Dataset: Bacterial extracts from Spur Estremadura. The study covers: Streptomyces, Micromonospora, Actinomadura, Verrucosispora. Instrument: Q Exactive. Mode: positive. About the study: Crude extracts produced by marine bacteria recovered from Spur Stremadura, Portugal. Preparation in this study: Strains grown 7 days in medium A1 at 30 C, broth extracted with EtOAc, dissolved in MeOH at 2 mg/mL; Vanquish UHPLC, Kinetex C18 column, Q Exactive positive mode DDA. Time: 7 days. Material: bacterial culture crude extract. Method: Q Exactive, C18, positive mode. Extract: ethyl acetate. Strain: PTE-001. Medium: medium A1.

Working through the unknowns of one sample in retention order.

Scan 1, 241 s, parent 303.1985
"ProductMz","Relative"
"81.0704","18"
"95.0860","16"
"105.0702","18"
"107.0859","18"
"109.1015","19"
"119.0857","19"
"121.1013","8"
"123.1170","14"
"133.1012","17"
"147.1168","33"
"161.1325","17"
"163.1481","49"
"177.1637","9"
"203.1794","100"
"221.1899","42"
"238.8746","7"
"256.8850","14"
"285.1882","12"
Mass differences fit H2O to 285.1882. Formula candidates: C16H31O3S+ 0.90. Assuming C16H31O3S+: assigned ions: 285.1882 C16H29O2S+, 221.1899 C15H25O+, 203.1794 C15H23+, 177.1637 C13H21+, 163.1481 C12H19+, 161.1325 C12H17+, 147.1168 C11H15+, 133.1012 C10H13+, 123.1170 C9H15+, 121.1013 C9H13+, 119.0857 C9H11+, 109.1015 C8H13+, 107.0859 C8H11+, 105.0702 C8H9+, 95.0860 C7H11+, 81.0704 C6H9+. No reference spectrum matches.

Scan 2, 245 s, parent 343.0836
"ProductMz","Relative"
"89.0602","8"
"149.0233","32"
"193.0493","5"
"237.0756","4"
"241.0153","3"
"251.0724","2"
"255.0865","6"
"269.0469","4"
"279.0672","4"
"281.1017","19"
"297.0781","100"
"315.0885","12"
Mass differences fit CO to 315.0885, CH2O2 to 297.0781. Low-mass fragments fit 89.0602 C4H9O2+. Formula: undetermined. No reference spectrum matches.

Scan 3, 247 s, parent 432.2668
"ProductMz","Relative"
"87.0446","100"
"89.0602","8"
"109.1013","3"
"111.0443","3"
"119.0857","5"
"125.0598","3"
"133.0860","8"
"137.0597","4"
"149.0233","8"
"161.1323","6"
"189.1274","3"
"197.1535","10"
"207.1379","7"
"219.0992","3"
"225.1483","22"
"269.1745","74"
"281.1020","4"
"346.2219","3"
Low-mass fragments fit 161.1323 C12H17+, 133.0860 C6H13O3+, 89.0602 C4H9O2+, 87.0446 C4H7O2+. Formula: undetermined. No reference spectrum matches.

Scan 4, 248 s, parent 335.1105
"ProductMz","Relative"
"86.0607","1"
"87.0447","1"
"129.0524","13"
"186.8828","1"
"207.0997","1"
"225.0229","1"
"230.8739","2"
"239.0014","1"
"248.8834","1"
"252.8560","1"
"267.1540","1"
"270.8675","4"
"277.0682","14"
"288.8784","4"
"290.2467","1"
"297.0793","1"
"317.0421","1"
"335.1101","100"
Likely formula C15H20O7 ([M+Na]+, ion C15H20NaO7+). A better scan would help confirm this. Estimated probability 0.84.
Peaks:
- 335.1101 = C15H20NaO7+ precursor
- 277.0682 = C12H14NaO6+
- 207.0997 = C10H16NaO3+
- 129.0524 = C4H10NaO3+
- 87.0447 = C4H7O2+

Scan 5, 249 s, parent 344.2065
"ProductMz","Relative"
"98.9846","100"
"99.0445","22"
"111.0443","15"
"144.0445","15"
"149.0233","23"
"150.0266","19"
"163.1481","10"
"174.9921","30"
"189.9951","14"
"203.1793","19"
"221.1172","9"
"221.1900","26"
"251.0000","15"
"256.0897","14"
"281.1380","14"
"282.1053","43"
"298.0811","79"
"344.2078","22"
Low-mass fragments fit 163.1481 C12H19+, 111.0443 C6H7O2+, 99.0445 C5H7O2+. Formula: undetermined. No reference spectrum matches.

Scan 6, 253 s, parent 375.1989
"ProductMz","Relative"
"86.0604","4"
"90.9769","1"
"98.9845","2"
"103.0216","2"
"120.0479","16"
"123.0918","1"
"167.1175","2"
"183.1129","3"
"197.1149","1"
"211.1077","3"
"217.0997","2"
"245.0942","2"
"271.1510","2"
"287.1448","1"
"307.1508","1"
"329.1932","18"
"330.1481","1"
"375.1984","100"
Mass differences fit CH2O2 to 329.1932. Low-mass fragments fit 167.1175 C9H15N2O+, 123.0918 C7H11N2+, 86.0604 C4H8NO+. Formula: undetermined. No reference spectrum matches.

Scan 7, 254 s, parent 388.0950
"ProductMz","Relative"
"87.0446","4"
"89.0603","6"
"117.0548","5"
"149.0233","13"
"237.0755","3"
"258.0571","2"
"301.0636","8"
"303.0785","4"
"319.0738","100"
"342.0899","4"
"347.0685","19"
Low-mass fragments fit 117.0548 C5H9O3+. Formula candidates: C20H19ClNO5+ 0.15. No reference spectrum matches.

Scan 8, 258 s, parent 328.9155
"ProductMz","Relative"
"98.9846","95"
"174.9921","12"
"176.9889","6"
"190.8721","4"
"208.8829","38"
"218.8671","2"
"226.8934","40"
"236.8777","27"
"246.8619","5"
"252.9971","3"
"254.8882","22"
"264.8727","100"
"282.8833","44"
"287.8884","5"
Likely inorganic or metal-containing ion. Estimated probability 0.80.

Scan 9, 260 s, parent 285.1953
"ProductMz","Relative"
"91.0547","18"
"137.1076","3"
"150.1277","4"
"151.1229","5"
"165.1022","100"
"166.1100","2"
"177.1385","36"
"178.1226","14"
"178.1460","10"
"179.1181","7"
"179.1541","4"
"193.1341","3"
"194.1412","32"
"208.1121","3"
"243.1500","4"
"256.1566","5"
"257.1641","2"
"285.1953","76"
Low-mass fragments fit 165.1022 C9H13N2O+, 151.1229 C9H15N2+, 91.0547 C7H7+. Commonly read as 91.0547 (benzyl or tropylium), though other structures fit. Formula candidates: C18H25N2O+ 0.28. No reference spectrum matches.

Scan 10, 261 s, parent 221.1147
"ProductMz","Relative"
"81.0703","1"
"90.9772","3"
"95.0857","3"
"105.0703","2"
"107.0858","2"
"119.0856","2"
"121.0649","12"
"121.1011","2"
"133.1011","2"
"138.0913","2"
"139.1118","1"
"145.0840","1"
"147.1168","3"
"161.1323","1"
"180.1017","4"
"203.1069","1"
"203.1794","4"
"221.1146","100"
Tentative composition C11H18NaO3+. This spectrum alone may not be enough to confirm it. Estimated probability 0.72.
Peaks:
- 221.1146 = C11H18NaO3+ precursor
- 147.1168 = C11H15+
- 139.1118 = C9H15O+
- 133.1011 = C10H13+
- 121.1011 = C9H13+
- 121.0649 = C8H9O+
- 119.0856 = C9H11+
- 107.0858 = C8H11+
- 105.0703 = C8H9+
- 95.0857 = C7H11+
- 81.0703 = C6H9+

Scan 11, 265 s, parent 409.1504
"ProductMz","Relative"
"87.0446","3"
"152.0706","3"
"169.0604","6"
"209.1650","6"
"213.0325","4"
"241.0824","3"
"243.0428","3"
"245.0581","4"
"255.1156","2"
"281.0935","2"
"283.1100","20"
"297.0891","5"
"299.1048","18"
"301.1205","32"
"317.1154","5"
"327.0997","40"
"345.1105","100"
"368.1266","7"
Low-mass fragments fit 169.0604 C7H9N2O3+. Formula candidates: C21H21N4O5+ 0.41. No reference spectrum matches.

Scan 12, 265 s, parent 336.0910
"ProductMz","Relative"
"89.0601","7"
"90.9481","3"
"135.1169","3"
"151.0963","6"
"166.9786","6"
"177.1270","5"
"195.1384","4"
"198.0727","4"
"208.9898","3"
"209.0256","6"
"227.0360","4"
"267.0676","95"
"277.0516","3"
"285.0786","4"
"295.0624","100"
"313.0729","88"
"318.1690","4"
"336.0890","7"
Low-mass fragments fit 151.0963 C6H15O4+, 89.0601 C4H9O2+. Formula: undetermined. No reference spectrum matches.

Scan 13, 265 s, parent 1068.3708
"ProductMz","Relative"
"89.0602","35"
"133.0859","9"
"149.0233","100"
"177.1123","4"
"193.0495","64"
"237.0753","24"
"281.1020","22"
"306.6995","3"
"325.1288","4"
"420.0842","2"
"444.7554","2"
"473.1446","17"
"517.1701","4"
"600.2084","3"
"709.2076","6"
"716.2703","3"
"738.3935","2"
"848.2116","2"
Likely formula C52H58O23 ([M+NH4]+, ion C52H62NO23+). Estimated probability 0.74.
Structure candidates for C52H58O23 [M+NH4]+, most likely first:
- 10% Cochphthester G, O=C(OCCOCCO)c1ccccc1C(=O)OCCOCCOC(=O)c1ccccc1C(=O)OCCOCCOC(=O)c1ccccc1C(=O)OCCOCCOC(=O)c1ccccc1C(=O)OCCOCCO
- 4% O=C(OCCO)c1ccccc1C(=O)OCCOCCOC(=O)c1ccccc1C(=O)OCCOCCOC(=O)c1ccccc1C(=O)OCCOCCOC(=O)c1ccccc1C(=O)OCCOCCOCCO (in silico)
- 86% other
Peaks:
- 473.1446 = C24H25O10+
- 281.1020 = C14H17O6+
- 237.0753 = C12H13O5+
- 193.0495 = C10H9O4+
- 149.0233 = C8H5O3+
- 133.0859 = C6H13O3+
- 89.0602 = C4H9O2+

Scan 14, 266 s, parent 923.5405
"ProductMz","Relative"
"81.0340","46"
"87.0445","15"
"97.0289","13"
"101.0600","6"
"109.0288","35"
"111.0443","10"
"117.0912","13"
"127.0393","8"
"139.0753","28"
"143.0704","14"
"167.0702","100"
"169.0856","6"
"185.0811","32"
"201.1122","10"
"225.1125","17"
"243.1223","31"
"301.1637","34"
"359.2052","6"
Low-mass fragments fit 143.0704 C7H11O3+, 139.0753 C8H11O2+, 127.0393 C6H7O3+, 117.0912 C6H13O2+, 111.0443 C6H7O2+, 109.0288 C6H5O2+, 101.0600 C5H9O2+, 97.0289 C5H5O2+, 87.0445 C4H7O2+, 81.0340 C5H5O+. Formula: undetermined. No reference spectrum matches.

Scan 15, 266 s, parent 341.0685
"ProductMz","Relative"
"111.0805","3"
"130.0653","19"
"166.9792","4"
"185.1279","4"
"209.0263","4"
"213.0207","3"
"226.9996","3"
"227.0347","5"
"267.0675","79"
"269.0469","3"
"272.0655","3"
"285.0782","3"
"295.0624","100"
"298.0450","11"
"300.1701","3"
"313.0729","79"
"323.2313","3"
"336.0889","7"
Tentative composition C18H14ClN2O3+. Estimated probability 0.69.
Peaks:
- 313.0729 = C17H14ClN2O2+
- 295.0624 = C17H12ClN2O+
- 267.0675 = C16H12ClN2+
- 130.0653 = C9H8N+
